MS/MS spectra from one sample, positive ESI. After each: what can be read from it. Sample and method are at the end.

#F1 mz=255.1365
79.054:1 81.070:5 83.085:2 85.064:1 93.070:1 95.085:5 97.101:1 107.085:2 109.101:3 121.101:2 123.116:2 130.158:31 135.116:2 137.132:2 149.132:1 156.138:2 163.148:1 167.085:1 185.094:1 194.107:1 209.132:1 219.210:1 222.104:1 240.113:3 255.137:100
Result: Ion formula probably C17H19O2+. The call may need more than this one scan. Observed at 10.6 min.

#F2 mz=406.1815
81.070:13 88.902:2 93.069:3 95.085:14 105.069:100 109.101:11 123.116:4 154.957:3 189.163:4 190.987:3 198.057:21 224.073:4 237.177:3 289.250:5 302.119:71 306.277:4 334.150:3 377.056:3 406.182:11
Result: Low-mass fragments fit 109.101 C8H13+, 105.069 C8H9+, 95.085 C7H11+, 81.070 C6H9+. Formula: undetermined. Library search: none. Observed at 10.6 min.

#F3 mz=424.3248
83.085:5[C6H11+] 85.101:23[C6H13+] 89.059:28[C4H9O2+] 97.101:1 99.116:1 103.075:5[C5H11O2+] 117.054:100[C5H9O3+] 133.085:24[C6H13O3+] 141.163:1 149.023:2 161.080:9[C7H13O4+] 177.112:3 195.122:2 207.122:2 239.148:14[C10H23O6+] 267.142:19[C11H23O7+] 360.938:1 424.325:4[C21H46NO7+ (precursor)]
Result: Likely CCCCCCCCCCOCCOCCOCCOCCOCC(=O)OC or a close isomer (C21H42O7, [M+NH4]+). Likely class: Carboxylic acids and derivatives. Confidence 0.73. Observed at 10.6 min.
Chance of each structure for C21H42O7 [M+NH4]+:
  CCCCCCCCCCOCCOCCOCCOCCOCC(=O)OC: 0.73
  not listed: 0.27

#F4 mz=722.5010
85.101:19[C6H13+] 87.044:26[C4H7O2+] 89.059:100[C4H9O2+] 121.064:10[C8H9O+] 131.070:7[C6H11O3+] 133.085:70[C6H13O3+] 139.841:5 149.096:5[C10H13O+] 177.111:27[C8H17O4+] 247.203:9 291.230:13[C19H31O2+] 296.254:5
Result: [M+NH4]+ of C37H68O12; a weak lead is CCCCCCCCCc1ccc(OCCOCCOCCOCCOCCOCCOCCOCCOCCOCCOCCO)cc1 or something close to it. Likely class: Phenol ethers. Confidence 0.52. Observed at 10.6 min.
Chance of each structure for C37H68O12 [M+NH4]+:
  CCCCCCCCCc1ccc(OCCOCCOCCOCCOCCOCCOCCOCCOCCOCCOCCO)cc1: 0.37
  CCCCCCC(C)(C)c1ccc(OCCOCCOCCOCCOCCOCCOCCOCCOCCOCCOCCO)cc1: 0.11
  CCC(C)CCC(CC)c1ccc(OCCOCCOCCOCCOCCOCCOCCOCCOCCOCCOCCO)cc1: 0.06
  not listed: 0.46

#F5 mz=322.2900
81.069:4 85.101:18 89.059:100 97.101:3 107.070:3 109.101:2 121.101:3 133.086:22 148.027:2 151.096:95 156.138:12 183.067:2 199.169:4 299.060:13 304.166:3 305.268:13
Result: Low-mass fragments fit 89.059 C4H9O2+, 85.101 C6H13+. Formula: undetermined. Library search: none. Observed at 10.7 min.

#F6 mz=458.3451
85.101:24[C6H13+] 87.044:4 89.059:84 91.054:4 93.069:9[C7H9+] 107.070:2 119.048:2 119.085:3 121.064:78[C8H9O+] 133.085:63 135.080:3 139.075:2 147.080:10[C10H11O+] 149.095:3 163.111:3 165.090:53[C10H13O2+] 177.111:8 179.069:1 209.116:23[C12H17O3+] 227.127:7[C12H19O4+] 235.132:1 247.204:18[C17H27O+] 271.150:4 291.230:17 315.178:100[C16H27O6+] 335.256:3 441.318:21[C25H45O6+]
Result: [M+NH4]+ of C25H44O6; a weak lead is CCCCCCCCCc1ccc(OCCOCCOCCOCCOCCO)cc1 or something close to it. Likely class: Benzene and substituted derivatives. Confidence 0.51. Observed at 10.7 min.
Chance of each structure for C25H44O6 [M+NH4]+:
  CCCCCCC(C)(C)c1ccc(OCCOCCOCCOCCOCCO)cc1: 0.28
  CCCCCCCCCc1ccc(OCCOCCOCCOCCOCCO)cc1: 0.14
  not listed: 0.58

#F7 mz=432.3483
79.021:18[C2H7OS+] 79.054:6[C6H7+] 81.070:36[C6H9+] 83.085:34[C6H11+] 85.101:4[C6H13+] 91.054:4 93.069:12[C7H9+] 95.085:39[C7H11+] 97.064:3 97.101:25[C7H13+] 105.069:9[C8H9+] 107.085:12[C8H11+] 109.101:33[C8H13+] 111.116:13[C8H15+] 114.091:3 119.085:9[C9H11+] 121.101:17[C9H13+] 123.116:16[C9H15+] 125.095:4[C8H13O+] 128.106:7[C7H14NO+] 133.101:12[C10H13+] 135.116:15[C10H15+] 137.132:9[C10H17+] 147.116:10[C11H15+] 149.132:10[C11H17+] 151.148:8[C11H19+] 161.132:8[C12H17+] 163.147:7[C12H19+] 242.211:3 301.288:21[C22H37+] 319.298:61[C22H39O+] 336.283:3 336.324:100[C22H42NO+] 368.350:48[C23H46NO2+] 415.320:7[C24H47O3S+] 432.349:63[C24H50NO3S+ (precursor)]
Result: Ion formula probably C24H50NO3S+. Confidence 0.76. Observed at 10.7 min.

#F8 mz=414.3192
85.101:18[C6H13+] 87.044:1 89.059:42 91.054:3 93.070:7[C7H9+] 95.049:1 103.054:1 107.070:1 119.048:1 119.085:1 121.064:63[C8H9O+] 133.085:22 135.080:1 139.075:1 147.080:4[C10H11O+] 163.111:1 165.090:40[C10H13O2+] 177.112:6 183.101:4 209.116:12[C12H17O3+] 227.127:3 247.205:5 271.152:100[C14H23O5+] 291.230:5 327.077:3 397.293:9[C23H41O5+]
Result: C23H44NO5+; most likely C23H40O5 as [M+NH4]+. No structure assigned. Confidence 1.00. Observed at 10.7 min.
Chance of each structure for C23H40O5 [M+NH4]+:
  CCCCCCC(C)(C)c1ccc(OCCOCCOCCOCCO)cc1: 0.30
  not listed: 0.70

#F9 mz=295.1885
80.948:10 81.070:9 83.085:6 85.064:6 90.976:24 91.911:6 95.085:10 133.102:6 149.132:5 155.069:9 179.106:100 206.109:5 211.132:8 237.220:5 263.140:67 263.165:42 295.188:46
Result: The ion is C17H27O4+. A better scan would help confirm this. Observed at 10.7 min.

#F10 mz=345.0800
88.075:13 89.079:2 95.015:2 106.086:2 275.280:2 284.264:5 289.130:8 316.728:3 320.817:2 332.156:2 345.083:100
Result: Low-mass fragments fit 106.086 C4H12NO2+, 88.075 C4H10NO+. Formula: undetermined. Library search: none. Observed at 10.7 min.

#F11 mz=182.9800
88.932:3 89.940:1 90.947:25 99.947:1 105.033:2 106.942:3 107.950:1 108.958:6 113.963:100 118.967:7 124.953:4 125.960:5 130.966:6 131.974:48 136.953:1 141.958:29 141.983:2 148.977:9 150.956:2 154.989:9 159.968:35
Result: Likely inorganic or metal-containing ion. Confidence 0.80. Observed at 10.8 min.

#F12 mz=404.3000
81.070:16[C6H9+] 83.085:12[C6H11+] 93.069:5[C7H9+] 95.085:21[C7H11+] 97.101:14[C7H13+] 107.085:5[C8H11+] 109.101:15[C8H13+] 111.116:7[C8H15+] 119.085:8[C9H11+] 121.101:12[C9H13+] 123.116:11[C9H15+] 125.095:5[C8H13O+] 129.018:100[C5H5O4+] 130.021:33 133.101:9[C10H13+] 135.116:12[C10H15+] 137.096:5[C9H13O+] 137.132:10[C10H17+] 139.002:19 139.111:5[C9H15O+] 140.005:8 147.116:8[C11H15+] 151.147:9[C11H19+] 157.012:45[C6H5O5+] 158.016:18 161.132:9[C12H17+] 185.080:39[C9H13O4+] 186.083:37 207.210:5[C15H27+] 217.034:7 217.194:47[C16H25+] 218.036:6 235.205:57 259.151:6 260.155:8 267.230:28[C17H31O2+]
Result: Ion formula probably C21H42NO6+. A better scan would help confirm this. Confidence 0.69. Observed at 10.8 min.

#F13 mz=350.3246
79.054:5[C6H7+] 81.070:13[C6H9+] 83.085:5[C6H11+] 85.101:60[C6H13+] 89.059:75 93.069:11[C7H9+] 95.085:17[C7H11+] 97.101:4 99.080:11[C6H11O+] 99.116:5[C7H15+] 105.069:5[C8H9+] 107.070:5[C4H11O3+] 107.085:8[C8H11+] 109.101:9[C8H13+] 113.132:4 117.054:17[C5H9O3+] 119.085:4[C9H11+] 121.101:14[C9H13+] 123.116:5[C9H15+] 133.085:24 133.100:5[C10H13+] 135.116:11[C10H15+] 137.132:3 147.116:4 149.132:6[C11H17+] 151.096:100[C6H15O4+] 161.132:4[C12H17+] 163.148:5[C12H19+] 179.091:5 185.153:7[C11H21O2+] 217.194:6 235.205:37 252.231:9[C16H30NO+] 315.267:5 333.275:19 333.301:20
Result: [M+NH4]+ of C19H40O4; a weak lead is 2-[2-(2-tridecoxyethoxy)ethoxy]ethanol, CCCCCCCCCCCCCOCCOCCOCCO or something close to it. Likely class: Organooxygen compounds. Confidence 0.52. Observed at 10.8 min.
Chance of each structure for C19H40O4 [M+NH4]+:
  2-[2-(2-tridecoxyethoxy)ethoxy]ethanol, CCCCCCCCCCCCCOCCOCCOCCO: 0.26
  not listed: 0.74

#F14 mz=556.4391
83.085:2 85.101:15[C6H13+] 87.044:5[C4H7O2+] 89.059:100[C4H9O2+] 97.101:4[C7H13+] 99.117:2 107.070:2 111.117:4 117.090:6[C6H13O2+] 131.070:2 133.085:52[C6H13O3+] 177.111:18[C8H17O4+] 213.220:3 221.138:3 257.246:7[C16H33O2+] 283.174:2 301.272:4[C18H37O3+] 371.227:4[C16H35O9+] 539.414:7[C28H59O9+]
Result: [M+NH4]+ of C28H58O9; a weak lead is Octaethylene glycol monododecyl ether, CCCCCCCCCCCCOCCOCCOCCOCCOCCOCCOCCOCCO or something close to it. Likely class: Organooxygen compounds. Confidence 0.58. Observed at 10.8 min.
Chance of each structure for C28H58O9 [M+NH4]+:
  Octaethylene glycol monododecyl ether, CCCCCCCCCCCCOCCOCCOCCOCCOCCOCCOCCOCCO: 0.58
  not listed: 0.42

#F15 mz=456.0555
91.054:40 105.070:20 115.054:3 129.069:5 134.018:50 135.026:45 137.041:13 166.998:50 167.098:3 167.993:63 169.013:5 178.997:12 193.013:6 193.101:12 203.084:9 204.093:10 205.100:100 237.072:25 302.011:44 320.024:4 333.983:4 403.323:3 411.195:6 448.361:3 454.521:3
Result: Low-mass fragments fit 129.069 C10H9+, 105.070 C8H9+, 91.054 C7H7+. Tentative formulas, best first: C22H18NO6S2+ 0.16. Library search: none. Observed at 10.8 min.

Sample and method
Source given for the study: environmental samples
Acquired on: Q Exactive
Preparation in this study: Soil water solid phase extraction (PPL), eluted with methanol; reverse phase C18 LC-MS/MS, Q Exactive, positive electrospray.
Setting: Amazon rain-forest soil
Extract: solid phase extraction (PPL), methanol
Method: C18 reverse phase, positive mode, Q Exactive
Material: soil dissolved organic matter
Dataset: Soil DOM
Repository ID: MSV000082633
